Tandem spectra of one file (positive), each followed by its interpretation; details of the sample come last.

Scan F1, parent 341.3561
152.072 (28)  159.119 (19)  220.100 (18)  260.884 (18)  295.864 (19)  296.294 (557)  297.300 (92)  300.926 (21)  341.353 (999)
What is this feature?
Likely formula C21H44N2O ([M+H]+, ion C21H45N2O+). Class: Fatty Acyls. This scan alone may not settle the call. Retention time: 6.0 min.
Chance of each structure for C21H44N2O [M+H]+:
  N-[3-(dimethylamino)propyl]hexadecanamide, CCCCCCCCCCCCCCCC(=O)NCCCN(C)C 36%
  N-[2-(dimethylamino)ethyl]heptadecanamide, CCCCCCCCCCCCCCCCC(=O)NCCN(C)C 4%
  none of these 60%
Fragment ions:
  296.294 = C19H38NO+ (loss of C2H7N)
  341.353 = C21H45N2O+ (precursor)

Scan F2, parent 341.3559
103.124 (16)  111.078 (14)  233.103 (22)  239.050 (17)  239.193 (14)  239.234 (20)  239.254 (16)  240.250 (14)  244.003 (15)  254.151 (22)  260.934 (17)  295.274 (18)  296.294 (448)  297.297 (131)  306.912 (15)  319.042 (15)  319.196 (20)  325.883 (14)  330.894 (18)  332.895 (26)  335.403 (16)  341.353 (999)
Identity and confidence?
Likely formula C21H44N2O ([M+H]+, ion C21H45N2O+). This scan alone may not settle the call. Retention time: 5.9 min.
Chance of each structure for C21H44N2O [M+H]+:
  N-[3-(dimethylamino)propyl]hexadecanamide, CCCCCCCCCCCCCCCC(=O)NCCCN(C)C 36%
  N-[2-(dimethylamino)ethyl]heptadecanamide, CCCCCCCCCCCCCCCCC(=O)NCCN(C)C 4%
  none of these 60%
Fragment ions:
  296.294 = C19H38NO+ (loss of C2H7N)
  341.353 = C21H45N2O+ (precursor)

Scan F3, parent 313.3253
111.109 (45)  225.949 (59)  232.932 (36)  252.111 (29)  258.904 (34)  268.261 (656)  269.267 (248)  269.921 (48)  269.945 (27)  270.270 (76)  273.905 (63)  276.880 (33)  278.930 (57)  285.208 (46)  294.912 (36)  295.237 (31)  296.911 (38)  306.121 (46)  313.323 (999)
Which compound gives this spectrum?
Tentative composition C19H41N2O+. This scan alone may not settle the call. Retention time: 5.4 min.
Chance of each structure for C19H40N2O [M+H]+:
  N-[3-(dimethylamino)propyl]tetradecanamide, CCCCCCCCCCCCCC(=O)NCCCN(C)C 11%
  N-[2-(dimethylamino)ethyl]pentadecanamide, CCCCCCCCCCCCCCC(=O)NCCN(C)C 5%
  none of these 84%
Fragment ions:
  268.261 = C17H34NO+ (loss of C2H7N)
  313.323 = C19H41N2O+ (precursor)

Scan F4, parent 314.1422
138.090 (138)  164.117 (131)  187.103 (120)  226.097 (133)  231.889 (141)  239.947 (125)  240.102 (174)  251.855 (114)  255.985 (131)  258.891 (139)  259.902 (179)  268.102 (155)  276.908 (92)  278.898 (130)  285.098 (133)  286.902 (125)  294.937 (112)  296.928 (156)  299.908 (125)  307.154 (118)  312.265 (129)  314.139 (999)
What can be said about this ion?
Tentative composition C18H20NO4+. This scan alone may not settle the call. Much of the strong signal is not assigned to this ion. Retention time: 5.0 min.

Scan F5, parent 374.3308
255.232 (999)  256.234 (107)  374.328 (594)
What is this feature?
Tentative composition C21H44NO4+. This scan alone may not settle the call. Retention time: 5.5 min.
Fragment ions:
  255.232 = C16H31O2+
  374.328 = C21H44NO4+ (precursor)

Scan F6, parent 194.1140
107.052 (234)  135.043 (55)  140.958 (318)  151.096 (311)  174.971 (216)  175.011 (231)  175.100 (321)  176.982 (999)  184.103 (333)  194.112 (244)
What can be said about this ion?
Reads as inorganic or metal-containing ion. This scan alone may not settle the call. Retention time: 5.8 min.

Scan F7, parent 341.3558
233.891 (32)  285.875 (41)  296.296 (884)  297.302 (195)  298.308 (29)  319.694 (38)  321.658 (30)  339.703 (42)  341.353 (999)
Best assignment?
Tentative composition C21H45N2O+. This scan alone may not settle the call. Retention time: 5.9 min.
Chance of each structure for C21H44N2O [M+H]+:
  N-[3-(dimethylamino)propyl]hexadecanamide, CCCCCCCCCCCCCCCC(=O)NCCCN(C)C 29%
  N-[2-(dimethylamino)ethyl]heptadecanamide, CCCCCCCCCCCCCCCCC(=O)NCCN(C)C 10%
  N-[2-(dimethylamino)ethyl]-N-methylhexadecanamide, CCCCCCCCCCCCCCCC(=O)N(C)CCN(C)C 4%
  none of these 57%
Fragment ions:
  296.296 = C19H38NO+ (loss of C2H7N)
  341.353 = C21H45N2O+ (precursor)

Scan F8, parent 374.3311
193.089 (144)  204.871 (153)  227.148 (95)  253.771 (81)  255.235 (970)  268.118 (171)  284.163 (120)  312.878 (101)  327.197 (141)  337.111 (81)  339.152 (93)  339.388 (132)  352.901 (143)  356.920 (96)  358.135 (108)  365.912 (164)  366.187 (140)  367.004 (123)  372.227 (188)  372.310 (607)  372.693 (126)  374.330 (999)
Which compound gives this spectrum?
Tentative composition C21H44NO4+. This scan alone may not settle the call. Much of the strong signal is not assigned to this ion. Retention time: 5.6 min.

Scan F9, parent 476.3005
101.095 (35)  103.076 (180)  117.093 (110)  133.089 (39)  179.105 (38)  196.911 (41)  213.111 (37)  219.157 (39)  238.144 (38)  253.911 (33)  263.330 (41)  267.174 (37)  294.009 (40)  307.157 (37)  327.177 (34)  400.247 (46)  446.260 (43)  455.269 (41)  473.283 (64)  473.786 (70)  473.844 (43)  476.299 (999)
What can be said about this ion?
Fragments with one fitting formula: 117.093 C6H13O2+. Retention time: 5.4 min.

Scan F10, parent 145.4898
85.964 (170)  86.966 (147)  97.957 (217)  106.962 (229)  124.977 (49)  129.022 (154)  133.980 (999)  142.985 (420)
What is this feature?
Reads as inorganic or metal-containing ion. Retention time: 5.0 min.

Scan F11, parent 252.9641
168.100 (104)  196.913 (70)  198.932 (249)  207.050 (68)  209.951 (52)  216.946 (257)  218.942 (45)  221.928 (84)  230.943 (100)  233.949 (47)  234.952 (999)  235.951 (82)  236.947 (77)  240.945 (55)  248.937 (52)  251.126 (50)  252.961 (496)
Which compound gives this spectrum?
Reads as inorganic or metal-containing ion. Retention time: 5.0 min.

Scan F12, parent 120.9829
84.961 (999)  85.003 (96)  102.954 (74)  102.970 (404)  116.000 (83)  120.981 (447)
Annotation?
Reads as inorganic or metal-containing ion. This scan alone may not settle the call. Retention time: 5.1 min.

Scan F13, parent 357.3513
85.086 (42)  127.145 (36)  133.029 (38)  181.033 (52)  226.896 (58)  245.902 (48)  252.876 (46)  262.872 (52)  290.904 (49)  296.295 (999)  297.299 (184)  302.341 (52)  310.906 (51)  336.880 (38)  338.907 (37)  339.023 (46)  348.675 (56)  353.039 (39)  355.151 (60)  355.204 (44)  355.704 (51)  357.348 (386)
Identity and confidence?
[M+H]+ of C21H44N2O2; a weak lead is 3-(hexadecanoylamino)-N,N-dimethylpropan-1-amine oxide, CCCCCCCCCCCCCCCC(=O)NCCC[N+](C)(C)[O-] or something close to it. This scan alone may not settle the call. Retention time: 5.8 min.
Chance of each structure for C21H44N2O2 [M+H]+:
  3-(hexadecanoylamino)-N,N-dimethylpropan-1-amine oxide, CCCCCCCCCCCCCCCC(=O)NCCC[N+](C)(C)[O-] 54%
  none of these 46%
Fragment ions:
  296.295 = C19H38NO+ (loss of C2H7NO)
  357.348 = C21H45N2O2+ (precursor)

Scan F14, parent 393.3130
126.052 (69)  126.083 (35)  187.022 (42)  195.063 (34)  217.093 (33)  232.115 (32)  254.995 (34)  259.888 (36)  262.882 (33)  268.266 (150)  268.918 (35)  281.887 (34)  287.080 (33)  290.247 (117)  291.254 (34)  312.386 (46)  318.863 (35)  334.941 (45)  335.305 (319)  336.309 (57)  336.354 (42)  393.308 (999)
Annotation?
[M+Na]+ of C21H42N2O3; a weak lead is Myristamidopropyl betaine, CCCCCCCCCCCCCC(=O)NCCC[N+](C)(C)CC(=O)[O-] or something close to it. This scan alone may not settle the call. Retention time: 5.2 min.
Chance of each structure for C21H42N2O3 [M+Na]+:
  Myristamidopropyl betaine, CCCCCCCCCCCCCC(=O)NCCC[N+](C)(C)CC(=O)[O-] 63%
  none of these 37%
Fragment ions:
  126.052 = C4H9NNaO2+
  268.266 = C17H34NO+
  393.308 = C21H42N2NaO3+ (precursor)

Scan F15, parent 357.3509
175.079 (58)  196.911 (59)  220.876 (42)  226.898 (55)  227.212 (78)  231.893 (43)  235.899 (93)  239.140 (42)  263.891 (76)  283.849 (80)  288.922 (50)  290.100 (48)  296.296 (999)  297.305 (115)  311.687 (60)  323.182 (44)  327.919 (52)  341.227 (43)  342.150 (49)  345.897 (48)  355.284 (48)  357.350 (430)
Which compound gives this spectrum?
[M+H]+ of C21H44N2O2; a weak lead is 3-(hexadecanoylamino)-N,N-dimethylpropan-1-amine oxide, CCCCCCCCCCCCCCCC(=O)NCCC[N+](C)(C)[O-] or something close to it. This scan alone may not settle the call. Retention time: 5.9 min.
Chance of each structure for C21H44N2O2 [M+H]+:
  3-(hexadecanoylamino)-N,N-dimethylpropan-1-amine oxide, CCCCCCCCCCCCCCCC(=O)NCCC[N+](C)(C)[O-] 53%
  none of these 47%
Fragment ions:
  227.212 = C13H27N2O+
  296.296 = C19H38NO+ (loss of C2H7NO)
  357.350 = C21H45N2O2+ (precursor)

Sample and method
Source: Homo sapiens
Acquired on: maXis
Extract: ethanol-water 1:1
Material: facial skin swab
Method: C18 reverse phase, ESI positive, maXis
Clinical group: healthy
Project: Shiseido skin samples
Keywords: skin, beauty products
Accession: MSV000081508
